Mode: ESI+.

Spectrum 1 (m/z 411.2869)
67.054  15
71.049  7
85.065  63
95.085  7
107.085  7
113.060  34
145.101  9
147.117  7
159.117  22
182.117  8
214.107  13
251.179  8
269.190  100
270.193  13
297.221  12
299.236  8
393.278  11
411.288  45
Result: Tentative composition C27H39O3+. This ion alone may not settle the call. Estimated probability 0.75. Elutes at 355 s.
Assigned peaks: 67.054 C5H7+; 71.049 C4H7O+; 85.065 C5H9O+; 95.085 C7H11+; 107.085 C8H11+; 113.060 C6H9O2+; 145.101 C11H13+; 147.117 C11H15+; 159.117 C12H15+; 251.179 C19H23+ (C8H16O3 lost); 269.190 C19H25O+ (C8H14O2 lost); 297.221 C21H29O+ (C6H10O2 lost); 299.236 C21H31O+ (C6H8O2 lost); 393.278 C27H37O2+ (H2O lost); 411.288 C27H39O3+ precursor

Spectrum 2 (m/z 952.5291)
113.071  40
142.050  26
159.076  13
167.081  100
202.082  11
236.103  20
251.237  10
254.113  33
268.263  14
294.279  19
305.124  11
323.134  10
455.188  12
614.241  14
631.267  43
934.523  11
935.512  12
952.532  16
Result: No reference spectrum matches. No formula scored well. Small ions: 167.081 C8H11N2O2+, 159.076 C6H11N2O3+, 142.050 C6H8NO3+, 113.071 C5H9N2O+. Elutes at 356 s.

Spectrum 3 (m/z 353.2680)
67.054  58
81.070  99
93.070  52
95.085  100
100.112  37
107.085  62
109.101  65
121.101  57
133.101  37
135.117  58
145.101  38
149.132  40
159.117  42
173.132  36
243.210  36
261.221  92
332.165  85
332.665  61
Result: Likely the lipid MG 18:3 (C21H36O4, [M+H]+). Estimated probability 0.89. Elutes at 356 s.
Assigned peaks: 67.054 C5H7+; 81.070 C6H9+; 93.070 C7H9+; 95.085 C7H11+; 107.085 C8H11+; 109.101 C8H13+; 133.101 C10H13+; 135.117 C10H15+; 145.101 C11H13+; 149.132 C11H17+; 159.117 C12H15+ (C9H22O4 lost); 173.132 C13H17+ (C8H20O4 lost); 243.210 C18H27+ (C3H10O4 lost); 261.221 C18H29O+ (C3H8O3 lost)

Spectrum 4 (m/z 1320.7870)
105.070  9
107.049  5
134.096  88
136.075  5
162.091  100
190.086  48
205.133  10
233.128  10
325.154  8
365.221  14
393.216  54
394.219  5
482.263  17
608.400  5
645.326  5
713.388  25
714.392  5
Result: Tentative composition C68H102N15O12+. This ion alone may not settle the call. Estimated probability 0.60. Elutes at 357 s.
Assigned peaks: 105.070 C8H9+; 107.049 C7H7O+; 134.096 C9H12N+; 136.075 C8H10NO+; 162.091 C10H12NO+; 190.086 C11H12NO2+; 205.133 C12H17N2O+; 233.128 C13H17N2O2+; 325.154 C19H21N2O3+; 365.221 C23H29N2O2+

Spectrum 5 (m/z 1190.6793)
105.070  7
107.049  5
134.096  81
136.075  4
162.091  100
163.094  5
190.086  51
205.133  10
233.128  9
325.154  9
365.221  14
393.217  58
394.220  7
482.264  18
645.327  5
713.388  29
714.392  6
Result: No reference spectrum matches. No formula scored well. Small ions: 134.096 C9H12N+, 105.070 C8H9+. Elutes at 359 s.

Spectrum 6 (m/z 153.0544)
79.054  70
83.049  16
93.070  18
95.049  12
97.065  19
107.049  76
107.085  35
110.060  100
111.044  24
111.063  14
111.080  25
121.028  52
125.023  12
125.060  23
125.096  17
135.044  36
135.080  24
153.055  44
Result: Likely formula C8H8O3 ([M+H]+, ion C8H9O3+). Estimated probability 0.93. Elutes at 360 s.
Assigned peaks: 79.054 C6H7+ (C2H2O3 lost); 83.049 C5H7O+ (C3H2O2 lost); 95.049 C6H7O+ (C2H2O2 lost); 97.065 C6H9O+ (C2O2 lost); 107.049 C7H7O+ (CH2O2 lost); 111.044 C6H7O2+ (C2H2O lost); 121.028 C7H5O2+ (CH4O lost); 125.023 C6H5O3+ (C2H4 lost); 125.060 C7H9O2+ (CO lost); 135.044 C8H7O2+ (H2O lost); 153.055 C8H9O3+ precursor
Structure candidates for C8H8O3 [M+H]+, most likely first: 6,8a-dihydro-4aH-pyrano[3,2-b]pyran-2-one, O=C1C=CC2OCC=CC2O1: 6%; CC1OC1C=C1C=CC(=O)O1 (in silico): 6%; 5-[(E)-4-hydroxybut-2-enylidene]furan-2-one, O=C1C=CC(=CC=CCO)O1: 3%; other: 85%

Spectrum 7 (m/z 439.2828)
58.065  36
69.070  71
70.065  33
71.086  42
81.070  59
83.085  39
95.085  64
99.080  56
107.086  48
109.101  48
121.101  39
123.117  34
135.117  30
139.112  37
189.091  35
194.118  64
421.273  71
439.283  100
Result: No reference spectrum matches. Candidate ion formulas, none certain: C23H40ClN4O2+ (score 0.24, explains 100%). Losses from the precursor: H2O to 421.273. Small ions: 139.112 C9H15O+, 135.117 C10H15+, 123.117 C9H15+, 109.101 C8H13+, 107.086 C8H11+, 99.080 C6H11O+, 95.085 C7H11+, 83.085 C6H11+, 81.070 C6H9+, 71.086 C5H11+, 70.065 C4H8N+, 69.070 C5H9+, 58.065 C3H8N+. Possible markers: 70.065 (proline immonium). Elutes at 361 s.

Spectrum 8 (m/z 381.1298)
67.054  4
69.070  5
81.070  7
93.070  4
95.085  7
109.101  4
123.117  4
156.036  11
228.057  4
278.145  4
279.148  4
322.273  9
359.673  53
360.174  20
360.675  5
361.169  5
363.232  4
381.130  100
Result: Tentative composition C20H22NaO6+. A better scan would help confirm this. Elutes at 362 s.

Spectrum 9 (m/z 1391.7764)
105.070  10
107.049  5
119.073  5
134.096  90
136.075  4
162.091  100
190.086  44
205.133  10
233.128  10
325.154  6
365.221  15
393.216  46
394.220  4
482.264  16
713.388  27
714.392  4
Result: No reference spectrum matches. No formula scored well. Small ions: 134.096 C9H12N+, 105.070 C8H9+. Elutes at 362 s.

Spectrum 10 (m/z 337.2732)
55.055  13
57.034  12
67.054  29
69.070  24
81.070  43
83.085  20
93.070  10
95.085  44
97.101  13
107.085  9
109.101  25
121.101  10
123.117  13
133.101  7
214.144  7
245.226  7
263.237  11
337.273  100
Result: A weak lead: MG 18:2, C21H38O4, [M+H-H2O]+. Estimated probability 0.70. Elutes at 363 s.
Assigned peaks: 55.055 C4H7+; 57.034 C3H5O+; 67.054 C5H7+; 69.070 C5H9+; 81.070 C6H9+; 83.085 C6H11+; 93.070 C7H9+; 95.085 C7H11+; 97.101 C7H13+; 107.085 C8H11+; 109.101 C8H13+; 123.117 C9H15+; 133.101 C10H13+; 245.226 C18H29+ (C3H8O3 lost); 263.237 C18H31O+ (C3H6O2 lost); 337.273 C21H37O3+ precursor

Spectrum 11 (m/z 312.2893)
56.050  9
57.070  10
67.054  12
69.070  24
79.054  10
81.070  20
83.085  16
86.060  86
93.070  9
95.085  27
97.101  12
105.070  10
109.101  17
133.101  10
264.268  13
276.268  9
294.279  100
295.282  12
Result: A weak lead: SPB 19:2;O2, C19H37NO2, [M+H]+. Estimated probability 0.88. Elutes at 363 s.
Assigned peaks: 56.050 C3H6N+; 57.070 C4H9+; 67.054 C5H7+; 69.070 C5H9+; 79.054 C6H7+; 81.070 C6H9+; 83.085 C6H11+; 86.060 C4H8NO+; 93.070 C7H9+; 95.085 C7H11+; 97.101 C7H13+; 105.070 C8H9+; 109.101 C8H13+; 133.101 C10H13+ (C9H25NO2 lost); 264.268 C18H34N+ (CH4O2 lost); 276.268 C19H34N+ (2 H2O lost); 294.279 C19H36NO+ (H2O lost)

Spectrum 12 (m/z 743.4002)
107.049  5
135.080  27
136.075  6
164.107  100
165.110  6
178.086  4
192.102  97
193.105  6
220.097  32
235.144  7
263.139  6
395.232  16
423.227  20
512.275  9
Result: Tentative composition C42H55N4O8+. Estimated probability 0.78. Elutes at 364 s.
Assigned peaks: 107.049 C7H7O+; 135.080 C9H11O+; 136.075 C8H10NO+; 164.107 C10H14NO+; 178.086 C10H12NO2+; 192.102 C11H14NO2+; 220.097 C12H14NO3+; 235.144 C13H19N2O2+; 263.139 C14H19N2O3+; 395.232 C24H31N2O3+; 423.227 C25H31N2O4+; 512.275 C28H38N3O6+

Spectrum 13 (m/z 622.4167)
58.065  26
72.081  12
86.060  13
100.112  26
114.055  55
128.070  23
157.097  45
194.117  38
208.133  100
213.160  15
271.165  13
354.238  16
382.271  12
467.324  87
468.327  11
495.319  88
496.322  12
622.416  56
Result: [M+H]+ of C32H55N5O7; a weak lead is Homodestcardin, CCC(C)C1NC(=O)C2C(C)CCN2C(=O)C(CC(C)C)OC(=O)CCNC(=O)C(C)N(C)C(=O)C(C(C)CC)N(C)C1=O or something close to it. Likely class: Peptidomimetics. Estimated probability 0.51. Elutes at 365 s.
Assigned peaks: 58.065 C3H8N+; 72.081 C4H10N+; 86.060 C4H8NO+; 100.112 C6H14N+; 114.055 C5H8NO2+; 128.070 C6H10NO2+; 157.097 C7H13N2O2+; 194.117 C11H16NO2+; 208.133 C12H18NO2+; 213.160 C11H21N2O2+; 271.165 C13H23N2O4+; 354.238 C18H32N3O4+; 382.271 C20H36N3O4+; 622.416 C32H56N5O7+ precursor
Structure candidates for C32H55N5O7 [M+H]+, most likely first: Homodestcardin, CCC(C)C1NC(=O)C2C(C)CCN2C(=O)C(CC(C)C)OC(=O)CCNC(=O)C(C)N(C)C(=O)C(C(C)CC)N(C)C1=O: 38%; CCC(C)C1C(=O)N(C)C(C)C(=O)NCCC(=O)OC(CC(C)C)C(=O)N2CCCC2C(=O)NC(C)(C(C)CC)C(=O)N1C: 6%; CCC(C)C1NC(=O)C2C(C)CCN2C(=O)C(C(C)CC)OC(=O)CCNC(=O)C(C)N(C)C(=O)C(C(C)CC)N(C)C1=O (in silico): 3%; other: 53%

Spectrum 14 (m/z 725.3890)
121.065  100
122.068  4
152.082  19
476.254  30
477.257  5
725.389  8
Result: Tentative composition C42H53N4O7+. This ion alone may not settle the call. Estimated probability 0.74. Elutes at 365 s.
Assigned peaks: 121.065 C8H9O+; 152.082 C7H10N3O+; 476.254 C28H34N3O4+; 725.389 C42H53N4O7+ precursor

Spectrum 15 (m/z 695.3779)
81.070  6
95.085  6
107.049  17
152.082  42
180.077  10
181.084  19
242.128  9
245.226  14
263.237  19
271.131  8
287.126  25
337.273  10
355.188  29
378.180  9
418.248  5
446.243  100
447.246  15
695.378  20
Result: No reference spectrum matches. No formula scored well. Small ions: 152.082 C7H10N3O+, 107.049 C7H7O+, 95.085 C7H11+, 81.070 C6H9+. Elutes at 367 s.

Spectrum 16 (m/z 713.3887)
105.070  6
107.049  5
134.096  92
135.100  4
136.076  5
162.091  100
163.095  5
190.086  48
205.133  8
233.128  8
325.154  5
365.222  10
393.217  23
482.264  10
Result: Tentative composition C41H53N4O7+. Estimated probability 0.56. Elutes at 368 s.
Assigned peaks: 105.070 C8H9+; 107.049 C7H7O+; 134.096 C9H12N+; 136.076 C8H10NO+; 162.091 C10H12NO+; 190.086 C11H12NO2+; 205.133 C12H17N2O+; 233.128 C13H17N2O2+; 325.154 C19H21N2O3+; 365.222 C23H29N2O2+; 393.217 C24H29N2O3+; 482.264 C27H36N3O5+

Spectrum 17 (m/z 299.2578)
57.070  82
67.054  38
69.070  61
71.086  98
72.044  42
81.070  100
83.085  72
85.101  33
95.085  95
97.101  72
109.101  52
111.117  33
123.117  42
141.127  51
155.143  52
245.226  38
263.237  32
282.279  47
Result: Likely formula C18H34O3 ([M+H]+, ion C18H35O3+). Likely class: Fatty Acyls. Estimated probability 0.84. Elutes at 368 s.
Assigned peaks: 57.070 C4H9+; 67.054 C5H7+; 69.070 C5H9+; 71.086 C5H11+; 81.070 C6H9+; 83.085 C6H11+; 85.101 C6H13+; 95.085 C7H11+; 97.101 C7H13+; 109.101 C8H13+ (C10H22O3 lost); 111.117 C8H15+ (C10H20O3 lost); 123.117 C9H15+ (C9H20O3 lost); 141.127 C9H17O+ (C9H18O2 lost); 155.143 C10H19O+ (C8H16O2 lost); 245.226 C18H29+ (3 H2O lost); 263.237 C18H31O+ (2 H2O lost)
Structure candidates for C18H34O3 [M+H]+, most likely first: 9-Oxooctadecanoic acid, CCCCCCCCCC(=O)CCCCCCCC(=O)O: 46%; 10-Oxooctadecanoic acid, CCCCCCCCC(=O)CCCCCCCCC(=O)O: 5%; FA 18:1+1O, CCCCCCCCC1OC1CCCCCCCC(=O)O: 4%; other: 45%

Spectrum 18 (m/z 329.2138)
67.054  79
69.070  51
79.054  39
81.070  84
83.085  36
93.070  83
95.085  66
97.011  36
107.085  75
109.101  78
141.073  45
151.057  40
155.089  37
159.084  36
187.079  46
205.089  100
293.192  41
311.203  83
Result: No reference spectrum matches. No formula scored well. Losses from the precursor: H2O to 311.203, 2 H2O to 293.192. Small ions: 109.101 C8H13+, 107.085 C8H11+, 95.085 C7H11+, 93.070 C7H9+, 83.085 C6H11+, 81.070 C6H9+, 79.054 C6H7+, 69.070 C5H9+, 67.054 C5H7+. Elutes at 369 s.

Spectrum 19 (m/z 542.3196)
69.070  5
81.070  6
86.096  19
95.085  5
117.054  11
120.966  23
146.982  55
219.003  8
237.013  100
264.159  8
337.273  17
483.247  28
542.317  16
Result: Likely formula C26H50NO7P ([M+Na]+, ion C26H50NNaO7P+). Likely class: Glycerophospholipids. Estimated probability 0.97. Elutes at 369 s.
Assigned peaks: 69.070 C5H9+; 81.070 C6H9+; 86.096 C5H12N+; 95.085 C7H11+; 117.054 C5H9O3+; 146.982 C2H5NaO4P+; 219.003 C5H9NaO6P+; 237.013 C5H11NaO7P+; 264.159 C15H22NO3+; 337.273 C21H37O3+; 483.247 C23H41NaO7P+ (C3H9N lost); 542.317 C26H50NNaO7P+ precursor

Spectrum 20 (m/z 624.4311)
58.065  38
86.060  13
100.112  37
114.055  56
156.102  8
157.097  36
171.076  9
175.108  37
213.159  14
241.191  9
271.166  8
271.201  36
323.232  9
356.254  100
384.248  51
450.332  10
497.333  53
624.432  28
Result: Likely formula C32H57N5O7 ([M+H]+, ion C32H58N5O7+). Estimated probability 0.77. Elutes at 370 s.
Assigned peaks: 58.065 C3H8N+; 86.060 C4H8NO+; 100.112 C6H14N+; 114.055 C5H8NO2+; 156.102 C8H14NO2+; 157.097 C7H13N2O2+; 171.076 C7H11N2O3+; 175.108 C7H15N2O3+; 213.159 C11H21N2O2+; 241.191 C13H25N2O2+; 271.166 C13H23N2O4+; 271.201 C14H27N2O3+; 323.232 C18H31N2O3+; 356.254 C18H34N3O4+; 384.248 C19H34N3O5+; 450.332 C25H44N3O4+ (C7H14N2O3 lost); 497.333 C25H45N4O6+ (C7H13NO lost); 624.432 C32H58N5O7+ precursor

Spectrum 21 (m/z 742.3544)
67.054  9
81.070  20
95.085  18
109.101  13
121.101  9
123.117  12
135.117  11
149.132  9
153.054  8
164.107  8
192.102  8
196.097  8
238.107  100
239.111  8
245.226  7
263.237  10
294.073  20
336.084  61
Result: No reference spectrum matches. No formula scored well. Small ions: 164.107 C10H14NO+, 153.054 C8H9O3+, 149.132 C11H17+, 135.117 C10H15+, 123.117 C9H15+, 109.101 C8H13+, 95.085 C7H11+, 81.070 C6H9+, 67.054 C5H7+. Elutes at 370 s.

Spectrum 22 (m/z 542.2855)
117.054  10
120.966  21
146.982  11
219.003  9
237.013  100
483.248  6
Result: Tentative composition C25H46NNaO8P+. Estimated probability 0.51. Elutes at 371 s.
Assigned peaks: 117.054 C5H9O3+; 146.982 C2H5NaO4P+; 219.003 C5H9NaO6P+; 237.013 C5H11NaO7P+; 483.248 C23H41NaO7P+ (C2H5NO lost)

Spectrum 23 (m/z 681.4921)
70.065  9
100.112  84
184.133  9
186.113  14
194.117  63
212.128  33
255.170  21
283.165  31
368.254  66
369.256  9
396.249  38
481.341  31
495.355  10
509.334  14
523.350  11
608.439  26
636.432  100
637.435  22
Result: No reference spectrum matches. No formula scored well. Small ions: 100.112 C6H14N+, 70.065 C4H8N+. Elutes at 371 s.

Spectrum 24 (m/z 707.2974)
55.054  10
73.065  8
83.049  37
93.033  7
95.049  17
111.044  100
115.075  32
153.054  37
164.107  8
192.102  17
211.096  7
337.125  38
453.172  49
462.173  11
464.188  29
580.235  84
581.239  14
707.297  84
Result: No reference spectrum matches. No formula scored well. Small ions: 164.107 C10H14NO+, 153.054 C8H9O3+, 115.075 C6H11O2+, 111.044 C6H7O2+, 95.049 C6H7O+, 93.033 C6H5O+, 83.049 C5H7O+, 73.065 C4H9O+, 55.054 C4H7+. Elutes at 372 s.

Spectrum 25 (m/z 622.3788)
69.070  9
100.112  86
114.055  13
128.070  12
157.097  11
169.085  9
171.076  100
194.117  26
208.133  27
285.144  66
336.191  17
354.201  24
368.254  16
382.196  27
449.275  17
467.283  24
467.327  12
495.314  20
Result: Likely formula C31H51N5O8 ([M+H]+, ion C31H52N5O8+). Estimated probability 0.81. Elutes at 373 s.
Assigned peaks: 69.070 C5H9+; 100.112 C6H14N+; 114.055 C5H8NO2+; 128.070 C6H10NO2+; 157.097 C7H13N2O2+; 169.085 C9H13O3+; 171.076 C7H11N2O3+; 194.117 C11H16NO2+; 208.133 C12H18NO2+; 285.144 C13H21N2O5+; 336.191 C17H26N3O4+; 354.201 C17H28N3O5+; 368.254 C19H34N3O4+; 382.196 C18H28N3O6+; 449.275 C23H37N4O5+ (C8H15NO3 lost); 467.327 C29H43N2O3+ (C2H9N3O5 lost)

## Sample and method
Sample origin: Alternaria
Instrument: Q Exactive
Material: fungal culture extract
Extract: ethyl acetate
Method: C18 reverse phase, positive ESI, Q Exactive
Time: 3 weeks
Data set: Chemical and Genetic Fungal Diversity
Tags: LCMS, ALTERNARIA
